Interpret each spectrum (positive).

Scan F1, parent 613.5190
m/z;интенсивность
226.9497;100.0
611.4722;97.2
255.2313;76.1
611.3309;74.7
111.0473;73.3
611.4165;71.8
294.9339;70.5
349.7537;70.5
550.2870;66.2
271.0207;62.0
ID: Tentative composition C40H69O4+. Observed at 12.5 min.

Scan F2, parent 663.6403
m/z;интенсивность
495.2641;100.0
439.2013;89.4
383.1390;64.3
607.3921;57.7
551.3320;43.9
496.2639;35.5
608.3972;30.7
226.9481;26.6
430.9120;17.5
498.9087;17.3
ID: Tentative composition C42H83N2O3+. Another ion of the same compound would help confirm this. Much of the strong signal is not assigned to this ion. Observed at 12.3 min.

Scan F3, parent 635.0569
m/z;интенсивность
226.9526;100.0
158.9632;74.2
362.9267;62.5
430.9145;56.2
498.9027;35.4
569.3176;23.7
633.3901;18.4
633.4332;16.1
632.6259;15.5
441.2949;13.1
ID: Reads as inorganic or metal-containing ion. This scan alone may not settle the call. Observed at 11.7 min.

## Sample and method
Organism or sample type: Cyanobacteria
Mass spectrometer: maXis
Preparation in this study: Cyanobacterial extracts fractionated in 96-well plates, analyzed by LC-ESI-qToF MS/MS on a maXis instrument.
Method: LC-ESI-qToF MS/MS, maXis
Data set: Cyanobacteria
